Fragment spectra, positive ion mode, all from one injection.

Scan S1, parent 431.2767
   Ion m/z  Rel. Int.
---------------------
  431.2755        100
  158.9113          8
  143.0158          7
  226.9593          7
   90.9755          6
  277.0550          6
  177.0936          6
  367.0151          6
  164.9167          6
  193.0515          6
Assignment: The ion is C24H40NaO5+. This scan alone may not settle the call. tR 4.8 min.

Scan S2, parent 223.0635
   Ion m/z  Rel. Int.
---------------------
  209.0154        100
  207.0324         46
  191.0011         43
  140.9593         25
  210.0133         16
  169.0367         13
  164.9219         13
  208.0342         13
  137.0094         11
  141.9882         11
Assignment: Best ion formula, uncertain: C9H19S3+. This scan alone may not settle the call. Much of the strong signal is not assigned to this ion. tR 4.5 min.

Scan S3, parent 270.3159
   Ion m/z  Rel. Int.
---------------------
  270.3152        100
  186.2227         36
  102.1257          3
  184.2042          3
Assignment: The ion is C18H40N+. This scan alone may not settle the call. tR 5.4 min.
Peak assignments: m/z 186.2227 C12H28N+ (C6H12 lost) | m/z 270.3152 C18H40N+ precursor

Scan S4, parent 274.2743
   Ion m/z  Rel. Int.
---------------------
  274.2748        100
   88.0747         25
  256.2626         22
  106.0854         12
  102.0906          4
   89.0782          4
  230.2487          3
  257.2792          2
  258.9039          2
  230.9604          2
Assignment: Tentatively Lauryldiethanolamine, CCCCCCCCCCCCN(CCO)CCO or a related isomer (C16H35NO2, [M+H]+). tR 4.4 min.
Structure candidates, most likely first: Lauryldiethanolamine, CCCCCCCCCCCCN(CCO)CCO as [M+H]+: 0.58 | Palmitic acid, CCCCCCCCCCCCCCCC(=O)O as [M+NH4]+: 0.13 | other: 0.29
Peak assignments: m/z 88.0747 C4H10NO+ | m/z 102.0906 C5H12NO+ | m/z 106.0854 C4H12NO2+ | m/z 230.2487 C14H32NO+ (C2H4O lost) | m/z 256.2626 C16H34NO+ (H2O lost) | m/z 274.2748 C16H36NO2+ precursor

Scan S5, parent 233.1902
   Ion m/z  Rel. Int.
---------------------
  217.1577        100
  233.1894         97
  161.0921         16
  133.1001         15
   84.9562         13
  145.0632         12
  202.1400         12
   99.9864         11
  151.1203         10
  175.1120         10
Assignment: Best ion formula, uncertain: C16H25O+. tR 4.1 min.
Peak assignments: m/z 175.1120 C12H15O+ (C4H10 lost) | m/z 217.1577 C15H21O+ (CH4 lost) | m/z 233.1894 C16H25O+ precursor

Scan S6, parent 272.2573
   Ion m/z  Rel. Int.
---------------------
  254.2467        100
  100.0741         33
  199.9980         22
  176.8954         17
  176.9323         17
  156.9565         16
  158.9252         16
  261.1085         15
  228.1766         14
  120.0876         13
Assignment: The ion is C16H34NO2+. This scan alone may not settle the call. Much of the strong signal is not assigned to this ion. tR 4.5 min.

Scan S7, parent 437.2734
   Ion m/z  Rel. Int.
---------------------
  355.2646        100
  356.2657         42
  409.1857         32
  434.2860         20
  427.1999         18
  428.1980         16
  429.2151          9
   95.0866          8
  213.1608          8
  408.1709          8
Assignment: Best ion formula, uncertain: C25H41O4S+. This scan alone may not settle the call. Much of the strong signal is not assigned to this ion. tR 4.9 min.

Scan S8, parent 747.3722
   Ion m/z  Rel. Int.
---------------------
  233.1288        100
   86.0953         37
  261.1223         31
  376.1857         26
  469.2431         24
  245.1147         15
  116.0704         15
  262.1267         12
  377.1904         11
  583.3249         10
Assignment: Likely formula C39H50N6O9 ([M+H]+, ion C39H51N6O9+). This scan alone may not settle the call. tR 3.5 min.
Peak assignments: m/z 116.0704 C5H10NO2+ | m/z 233.1288 C13H17N2O2+ | m/z 245.1147 C11H13N6O+ | m/z 261.1223 C14H17N2O3+ | m/z 376.1857 C19H26N3O5+

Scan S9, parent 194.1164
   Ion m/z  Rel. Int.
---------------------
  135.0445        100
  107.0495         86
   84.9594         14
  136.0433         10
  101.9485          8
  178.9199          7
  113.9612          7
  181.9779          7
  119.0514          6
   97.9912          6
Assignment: The ion is C11H16NO2+. This scan alone may not settle the call. tR 4.3 min.
Peak assignments: m/z 107.0495 C7H7O+ (C4H9NO lost) | m/z 135.0445 C8H7O2+ (C3H9N lost)

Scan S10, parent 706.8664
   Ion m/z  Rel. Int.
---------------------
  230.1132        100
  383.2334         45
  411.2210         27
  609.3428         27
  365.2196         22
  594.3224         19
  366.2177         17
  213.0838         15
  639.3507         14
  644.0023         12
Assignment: No formula scored well. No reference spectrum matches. tR 3.5 min.

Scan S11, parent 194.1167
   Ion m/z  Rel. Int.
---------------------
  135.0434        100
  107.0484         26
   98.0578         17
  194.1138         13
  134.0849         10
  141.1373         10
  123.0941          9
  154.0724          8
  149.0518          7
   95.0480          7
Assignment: The ion is C11H16NO2+. This scan alone may not settle the call. tR 5.6 min.
Peak assignments: m/z 107.0484 C7H7O+ (C4H9NO lost) | m/z 135.0434 C8H7O2+ (C3H9N lost)

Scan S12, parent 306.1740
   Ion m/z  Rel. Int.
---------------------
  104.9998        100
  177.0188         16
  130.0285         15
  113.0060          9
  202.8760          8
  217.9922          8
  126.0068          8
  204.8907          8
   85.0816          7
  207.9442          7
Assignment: Best ion formula, uncertain: C14H28NO4S+. This scan alone may not settle the call. tR 3.9 min.
Peak assignments: m/z 104.9998 C3H5O2S+ | m/z 113.0060 C5H5OS+

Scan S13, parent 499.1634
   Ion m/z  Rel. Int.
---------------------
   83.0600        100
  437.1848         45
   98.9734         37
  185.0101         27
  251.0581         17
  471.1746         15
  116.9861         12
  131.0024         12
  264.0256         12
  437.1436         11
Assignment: Best ion formula, uncertain: C26H28ClN2O6+. tR 5.5 min.
Peak assignments: m/z 83.0600 C4H7N2+ | m/z 185.0101 C7H6ClN2O2+ | m/z 251.0581 C12H12ClN2O2+ | m/z 264.0256 C9H11ClNO6+ | m/z 437.1848 C25H27NO6+•

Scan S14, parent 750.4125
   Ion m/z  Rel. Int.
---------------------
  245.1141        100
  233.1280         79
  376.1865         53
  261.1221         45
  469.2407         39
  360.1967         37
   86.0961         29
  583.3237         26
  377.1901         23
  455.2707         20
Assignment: By mass alone: 86.0961 C5H12N+. Often a marker: 86.0961 (leucine or isoleucine immonium); isomers are possible. No formula scored well. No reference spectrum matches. tR 3.5 min.

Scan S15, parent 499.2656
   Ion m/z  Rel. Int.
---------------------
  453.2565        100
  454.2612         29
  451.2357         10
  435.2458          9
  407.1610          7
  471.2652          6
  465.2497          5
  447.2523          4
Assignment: Best ion formula, uncertain: C27H40NaO7+. This scan alone may not settle the call. tR 4.9 min.

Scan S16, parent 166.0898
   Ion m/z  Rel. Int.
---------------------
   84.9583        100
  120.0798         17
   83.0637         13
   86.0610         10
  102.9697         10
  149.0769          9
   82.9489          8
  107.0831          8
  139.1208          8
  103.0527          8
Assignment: No formula scored well. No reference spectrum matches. tR 4.2 min.

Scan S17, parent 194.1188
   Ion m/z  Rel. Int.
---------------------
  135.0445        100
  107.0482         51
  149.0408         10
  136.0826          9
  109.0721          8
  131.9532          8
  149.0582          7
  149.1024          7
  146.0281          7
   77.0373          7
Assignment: The ion is C11H16NO2+. This scan alone may not settle the call. tR 5.0 min.
Peak assignments: m/z 107.0482 C7H7O+ (C4H9NO lost) | m/z 135.0445 C8H7O2+ (C3H9N lost)

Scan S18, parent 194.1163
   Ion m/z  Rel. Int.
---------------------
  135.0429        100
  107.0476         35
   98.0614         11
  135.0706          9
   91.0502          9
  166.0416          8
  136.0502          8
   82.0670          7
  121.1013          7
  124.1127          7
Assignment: The ion is C11H16NO2+. This scan alone may not settle the call. tR 3.7 min.

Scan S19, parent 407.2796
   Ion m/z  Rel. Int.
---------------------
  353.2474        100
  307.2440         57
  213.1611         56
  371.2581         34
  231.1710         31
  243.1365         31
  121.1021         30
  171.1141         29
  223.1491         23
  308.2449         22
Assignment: The ion is C24H39O5+. Much of the strong signal is not assigned to this ion. tR 4.4 min.

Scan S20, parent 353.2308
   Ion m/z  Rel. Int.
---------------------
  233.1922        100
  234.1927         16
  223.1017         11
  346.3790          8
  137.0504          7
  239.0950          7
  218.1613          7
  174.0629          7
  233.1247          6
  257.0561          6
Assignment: Best ion formula, uncertain: C20H33O5+. This scan alone may not settle the call. tR 4.1 min.

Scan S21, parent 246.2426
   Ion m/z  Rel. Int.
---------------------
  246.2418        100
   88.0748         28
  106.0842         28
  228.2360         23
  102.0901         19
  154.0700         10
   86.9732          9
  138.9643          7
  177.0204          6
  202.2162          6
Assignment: Likely formula C14H31NO2 ([M+H]+, ion C14H32NO2+). tR 3.6 min.

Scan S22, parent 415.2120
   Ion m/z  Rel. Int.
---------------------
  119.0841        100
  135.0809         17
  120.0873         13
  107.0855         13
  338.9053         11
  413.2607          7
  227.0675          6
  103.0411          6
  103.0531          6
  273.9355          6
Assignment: The ion is C24H31O6+. This scan alone may not settle the call. tR 5.5 min.

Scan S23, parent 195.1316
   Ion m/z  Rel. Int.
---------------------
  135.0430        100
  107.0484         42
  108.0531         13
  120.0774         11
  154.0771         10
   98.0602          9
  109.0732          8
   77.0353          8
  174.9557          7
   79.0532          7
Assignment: No formula scored well. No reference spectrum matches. tR 4.7 min.

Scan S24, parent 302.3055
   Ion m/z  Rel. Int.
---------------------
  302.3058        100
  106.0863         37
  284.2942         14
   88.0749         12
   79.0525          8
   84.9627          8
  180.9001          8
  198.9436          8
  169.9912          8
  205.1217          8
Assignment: The ion is C18H40NO2+. tR 5.1 min.

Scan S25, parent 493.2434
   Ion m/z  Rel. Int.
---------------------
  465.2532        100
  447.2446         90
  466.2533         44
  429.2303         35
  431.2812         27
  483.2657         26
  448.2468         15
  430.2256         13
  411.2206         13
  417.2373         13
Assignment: Best ion formula, uncertain: C27H33N4O5+. This scan alone may not settle the call. tR 4.9 min.

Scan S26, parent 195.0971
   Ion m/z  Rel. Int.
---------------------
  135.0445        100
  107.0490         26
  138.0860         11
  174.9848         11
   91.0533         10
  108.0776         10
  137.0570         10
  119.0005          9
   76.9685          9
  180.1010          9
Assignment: No formula scored well. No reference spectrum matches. tR 5.4 min.

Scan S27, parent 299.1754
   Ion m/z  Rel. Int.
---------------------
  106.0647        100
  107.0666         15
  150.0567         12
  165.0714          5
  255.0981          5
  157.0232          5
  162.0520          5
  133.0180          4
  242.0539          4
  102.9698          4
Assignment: Best ion formula, uncertain: C18H23N2O2+. tR 4.0 min.
Peak assignments: m/z 106.0647 C7H8N+

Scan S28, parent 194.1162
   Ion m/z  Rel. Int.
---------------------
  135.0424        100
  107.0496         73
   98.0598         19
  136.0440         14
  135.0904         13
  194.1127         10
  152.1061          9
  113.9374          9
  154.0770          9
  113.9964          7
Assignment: Best ion formula, uncertain: C11H16NO2+. This scan alone may not settle the call. Much of the strong signal is not assigned to this ion. tR 5.0 min.

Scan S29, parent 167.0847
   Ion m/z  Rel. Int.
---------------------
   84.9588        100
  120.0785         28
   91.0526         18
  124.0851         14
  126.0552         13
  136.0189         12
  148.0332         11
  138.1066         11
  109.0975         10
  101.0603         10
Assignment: No formula scored well. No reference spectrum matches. tR 4.6 min.

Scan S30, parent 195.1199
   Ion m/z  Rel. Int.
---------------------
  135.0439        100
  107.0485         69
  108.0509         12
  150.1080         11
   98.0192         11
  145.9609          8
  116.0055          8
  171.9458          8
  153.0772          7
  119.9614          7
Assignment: Best ion formula, uncertain: C11H16NO2+. What was isolated is the M+1 isotope of that ion. tR 4.4 min.

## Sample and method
Source: Pseudopropionibacterium propionicum
Mass spectrometer: maXis
Method: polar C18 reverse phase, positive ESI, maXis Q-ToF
Material: bacterial culture
Time: 72 h anaerobic incubation
Medium: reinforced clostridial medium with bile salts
Extract: methanol
Strain: Propionibacterium propionicum F0230
Project: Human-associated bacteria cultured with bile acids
